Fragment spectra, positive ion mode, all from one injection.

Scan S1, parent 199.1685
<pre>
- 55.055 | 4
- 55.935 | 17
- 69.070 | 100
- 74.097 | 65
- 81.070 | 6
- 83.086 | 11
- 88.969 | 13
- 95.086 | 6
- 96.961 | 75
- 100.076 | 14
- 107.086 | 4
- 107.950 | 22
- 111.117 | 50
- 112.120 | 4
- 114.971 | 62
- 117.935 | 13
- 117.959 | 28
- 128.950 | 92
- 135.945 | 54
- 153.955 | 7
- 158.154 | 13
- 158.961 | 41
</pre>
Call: C12H23O2+; most likely C12H22O2 as [M+H]+. No structure assigned. Much of the strong signal is not assigned to this ion. tR 9.8 min.

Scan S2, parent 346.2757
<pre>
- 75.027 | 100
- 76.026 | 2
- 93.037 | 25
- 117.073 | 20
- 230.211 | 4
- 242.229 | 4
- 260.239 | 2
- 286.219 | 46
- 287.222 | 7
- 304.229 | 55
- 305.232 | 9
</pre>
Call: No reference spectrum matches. Ranked ion formulas (unconfirmed): C19H40NO2S+, score 0.43. Losses from the precursor: C3H6 to 304.229. tR 9.8 min.

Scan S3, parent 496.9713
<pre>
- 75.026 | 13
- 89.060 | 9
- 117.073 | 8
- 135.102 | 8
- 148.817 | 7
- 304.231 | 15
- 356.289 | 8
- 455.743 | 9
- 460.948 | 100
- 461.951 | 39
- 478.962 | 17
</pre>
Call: Likely inorganic or metal-containing ion. (p = 0.80). tR 9.8 min.

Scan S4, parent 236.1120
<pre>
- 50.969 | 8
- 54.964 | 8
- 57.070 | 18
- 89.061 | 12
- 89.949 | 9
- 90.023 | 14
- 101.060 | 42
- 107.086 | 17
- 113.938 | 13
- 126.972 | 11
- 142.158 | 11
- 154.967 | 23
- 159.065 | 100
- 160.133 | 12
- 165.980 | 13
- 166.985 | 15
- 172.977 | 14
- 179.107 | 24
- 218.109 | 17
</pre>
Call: C9H18NO6+; most likely C9H14O6 as [M+NH4]+. No structure assigned. This scan alone may not settle the call. (p = 0.92). tR 9.8 min.
Candidates for C9H14O6 [M+NH4]+, with the chance of each: 1,1-diacetyloxypropan-2-yl acetate, CC(=O)OC(C)C(OC(C)=O)OC(C)=O (0.21); triacetin, CC(=O)OCC(COC(C)=O)OC(C)=O (0.20); not listed (0.59)
Peaks: 57.070 C4H9+ loss of C5H9NO6; 101.060 C5H9O2+ loss of C4H9NO4; 107.086 C8H11+ loss of CH7NO6; 159.065 C7H11O4+ loss of C2H7NO2

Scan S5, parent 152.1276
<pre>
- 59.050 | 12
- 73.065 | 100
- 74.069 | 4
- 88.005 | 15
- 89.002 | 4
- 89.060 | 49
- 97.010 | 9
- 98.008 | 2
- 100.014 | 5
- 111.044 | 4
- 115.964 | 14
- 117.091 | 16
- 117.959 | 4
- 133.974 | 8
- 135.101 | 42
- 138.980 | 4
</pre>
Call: [M+NH4]+ of C6H14O3; best candidate, uncertain: 2-(2-Ethoxyethoxy)ethanol, CCOCCOCCO. (p = 0.65). tR 9.9 min.
Candidates for C6H14O3 [M+NH4]+, with the chance of each: 2-(2-Ethoxyethoxy)ethanol, CCOCCOCCO (0.65); not listed (0.35)
Peaks: 59.050 C3H7O+ loss of C3H11NO2; 73.065 C4H9O+ loss of C2H9NO2; 89.060 C4H9O2+ loss of C2H9NO; 117.091 C6H13O2+ loss of H2O + NH3; 135.101 C6H15O3+ loss of NH3

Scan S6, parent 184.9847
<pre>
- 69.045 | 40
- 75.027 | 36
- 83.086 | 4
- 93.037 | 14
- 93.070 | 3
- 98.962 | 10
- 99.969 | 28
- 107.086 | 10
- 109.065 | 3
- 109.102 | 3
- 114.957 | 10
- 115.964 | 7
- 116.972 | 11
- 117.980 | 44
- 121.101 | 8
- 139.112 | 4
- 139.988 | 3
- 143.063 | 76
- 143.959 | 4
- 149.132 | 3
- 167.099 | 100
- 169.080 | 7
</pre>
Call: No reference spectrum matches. No confident formula. tR 9.8 min.

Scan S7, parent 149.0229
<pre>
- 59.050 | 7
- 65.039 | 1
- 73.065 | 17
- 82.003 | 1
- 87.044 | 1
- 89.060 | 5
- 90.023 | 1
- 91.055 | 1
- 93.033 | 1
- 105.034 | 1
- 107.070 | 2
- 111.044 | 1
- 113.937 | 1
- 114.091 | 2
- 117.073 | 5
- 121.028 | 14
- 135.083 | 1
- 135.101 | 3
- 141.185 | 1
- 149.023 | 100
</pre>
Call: Ion formula C8H5O3+; adduct and structure open. Possibly formed in the source. tR 9.9 min.

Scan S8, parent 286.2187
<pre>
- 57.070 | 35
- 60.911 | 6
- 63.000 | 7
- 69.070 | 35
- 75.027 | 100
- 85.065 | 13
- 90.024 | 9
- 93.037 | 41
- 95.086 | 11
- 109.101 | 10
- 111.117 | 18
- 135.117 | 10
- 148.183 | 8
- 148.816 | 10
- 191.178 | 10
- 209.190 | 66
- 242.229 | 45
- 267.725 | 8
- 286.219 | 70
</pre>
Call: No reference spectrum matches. No confident formula. Losses from the precursor: CO2 to 242.229. By mass alone: 111.117 C8H15+, 109.101 C8H13+, 95.086 C7H11+, 85.065 C5H9O+, 69.070 C5H9+, 57.070 C4H9+. tR 9.9 min.

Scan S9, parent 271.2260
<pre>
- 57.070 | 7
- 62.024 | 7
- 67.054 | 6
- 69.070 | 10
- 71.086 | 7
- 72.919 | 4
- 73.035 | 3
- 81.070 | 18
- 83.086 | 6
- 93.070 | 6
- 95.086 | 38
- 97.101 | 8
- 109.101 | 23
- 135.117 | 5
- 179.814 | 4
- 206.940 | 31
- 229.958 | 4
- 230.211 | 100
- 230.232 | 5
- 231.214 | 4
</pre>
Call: C16H31O3+; most likely C16H30O3 as [M+H]+. No structure assigned. Much of the strong signal is not assigned to this ion. tR 9.9 min.

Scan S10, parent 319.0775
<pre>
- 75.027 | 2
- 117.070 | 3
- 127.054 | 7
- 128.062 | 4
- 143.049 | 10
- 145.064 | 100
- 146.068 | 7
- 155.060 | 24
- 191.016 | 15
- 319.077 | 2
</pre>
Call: Tentatively 2-naphthalen-1-ylsulfonylnaphthalene, O=S(=O)(c1ccc2ccccc2c1)c1cccc2ccccc12 or a related isomer (C20H14O2S, [M+H]+). (p = 0.50). tR 9.9 min.
Candidates for C20H14O2S [M+H]+, with the chance of each: 2-naphthalen-2-ylsulfonylnaphthalene, O=S(=O)(c1ccc2ccccc2c1)c1ccc2ccccc2c1 (0.18); 1-naphthalen-1-ylsulfonylnaphthalene, O=S(=O)(c1cccc2ccccc12)c1cccc2ccccc12 (0.15); 2-naphthalen-1-ylsulfonylnaphthalene, O=S(=O)(c1ccc2ccccc2c1)c1cccc2ccccc12 (0.10); not listed (0.57)
Peaks: 127.054 C10H7+ loss of C10H8O2S; 143.049 C10H7O+ loss of C10H8OS; 145.064 C10H9O+ loss of C10H6OS; 191.016 C10H7O2S+ loss of C10H8; 319.077 precursor

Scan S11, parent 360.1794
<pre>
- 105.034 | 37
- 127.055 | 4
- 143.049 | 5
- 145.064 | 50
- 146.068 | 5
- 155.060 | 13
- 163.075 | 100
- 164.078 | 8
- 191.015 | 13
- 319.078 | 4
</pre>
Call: C20H26NO5+; most likely C20H22O5 as [M+NH4]+. No structure assigned. (p = 0.78). tR 9.9 min.
Peaks: 105.034 C7H5O+; 127.055 C10H7+; 143.049 C10H7O+; 145.064 C10H9O+; 163.075 C10H11O2+ loss of C10H15NO3

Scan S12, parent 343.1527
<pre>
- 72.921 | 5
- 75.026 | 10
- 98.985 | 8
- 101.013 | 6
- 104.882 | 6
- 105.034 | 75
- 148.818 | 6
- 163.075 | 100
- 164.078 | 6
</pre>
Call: [M+H]+ of C20H22O5; best candidate, uncertain: Di(propylene glycol) dibenzoate, CC(COCC(C)OC(=O)c1ccccc1)OC(=O)c1ccccc1. (p = 0.60). tR 9.8 min.
Candidates for C20H22O5 [M+H]+, with the chance of each: Di(propylene glycol) dibenzoate, CC(COCC(C)OC(=O)c1ccccc1)OC(=O)c1ccccc1 (0.60); 2-(2-benzoyloxypropoxy)propyl benzoate, CC(COC(=O)c1ccccc1)OCC(C)OC(=O)c1ccccc1 (0.11); 3-(3-benzoyloxypropoxy)propyl benzoate, O=C(OCCCOCCCOC(=O)c1ccccc1)c1ccccc1 (0.10); 2-(1-benzoyloxypropan-2-yloxy)propyl benzoate, CC(COC(=O)c1ccccc1)OC(C)COC(=O)c1ccccc1 (0.09); not listed (0.10)
Peaks: 105.034 C7H5O+; 163.075 C10H11O2+ loss of C10H12O3

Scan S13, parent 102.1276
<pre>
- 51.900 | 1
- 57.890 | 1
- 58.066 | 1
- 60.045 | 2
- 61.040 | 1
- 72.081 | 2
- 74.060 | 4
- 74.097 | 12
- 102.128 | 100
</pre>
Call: Likely Triethylamine, CCN(CC)CC (C6H15N, [M+H]+). (p = 0.81). tR 9.8 min.
Candidates for C6H15N [M+H]+, with the chance of each: Triethylamine, CCN(CC)CC (0.81); not listed (0.19)
Peaks: 58.066 C3H8N+ loss of C3H8; 72.081 C4H10N+ loss of C2H6; 74.097 C4H12N+ loss of C2H4; 102.128 precursor

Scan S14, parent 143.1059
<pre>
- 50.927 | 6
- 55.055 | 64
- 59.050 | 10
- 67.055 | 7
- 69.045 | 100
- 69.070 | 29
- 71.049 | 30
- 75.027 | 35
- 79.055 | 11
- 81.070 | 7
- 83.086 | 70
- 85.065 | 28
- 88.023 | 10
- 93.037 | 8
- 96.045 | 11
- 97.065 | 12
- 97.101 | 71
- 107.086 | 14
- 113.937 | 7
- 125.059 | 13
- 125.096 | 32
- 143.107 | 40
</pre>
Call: C8H15O2+; most likely C8H14O2 as [M+H]+. No structure assigned. (p = 0.95). tR 9.9 min.
Candidates for C8H14O2 [M+H]+, with the chance of each: CCCC1CCCC(=O)O1 (0.14); Cyclohexyl acetate, CC(=O)OC1CCCCC1 (0.07); hex-2-enyl acetate, CCCC=CCOC(C)=O (0.03); not listed (0.76)
Peaks: 55.055 C4H7+ loss of C4H8O2; 59.050 C3H7O+ loss of C5H8O; 67.055 C5H7+ loss of C3H8O2; 69.070 C5H9+ loss of C3H6O2; 79.055 C6H7+ loss of C2H8O2; 81.070 C6H9+ loss of C2H6O2; 83.086 C6H11+ loss of C2H4O2; 85.065 C5H9O+ loss of C3H6O; 97.065 C6H9O+ loss of C2H6O; 97.101 C7H13+ loss of CH2O2; 107.086 C8H11+ loss of 2 H2O; 125.096 C8H13O+ loss of H2O; 143.107 precursor

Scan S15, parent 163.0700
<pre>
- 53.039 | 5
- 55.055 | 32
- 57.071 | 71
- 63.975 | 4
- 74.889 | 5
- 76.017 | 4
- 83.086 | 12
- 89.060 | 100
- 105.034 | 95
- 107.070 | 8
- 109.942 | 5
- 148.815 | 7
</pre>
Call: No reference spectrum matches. No confident formula. By mass alone: 107.070 C4H11O3+, 89.060 C4H9O2+. Possible markers: 89.060 (polyethylene glycol unit). tR 9.9 min.

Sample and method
The study covers: Bacteria, Fungi
MS platform: Q Exactive Plus
Preparation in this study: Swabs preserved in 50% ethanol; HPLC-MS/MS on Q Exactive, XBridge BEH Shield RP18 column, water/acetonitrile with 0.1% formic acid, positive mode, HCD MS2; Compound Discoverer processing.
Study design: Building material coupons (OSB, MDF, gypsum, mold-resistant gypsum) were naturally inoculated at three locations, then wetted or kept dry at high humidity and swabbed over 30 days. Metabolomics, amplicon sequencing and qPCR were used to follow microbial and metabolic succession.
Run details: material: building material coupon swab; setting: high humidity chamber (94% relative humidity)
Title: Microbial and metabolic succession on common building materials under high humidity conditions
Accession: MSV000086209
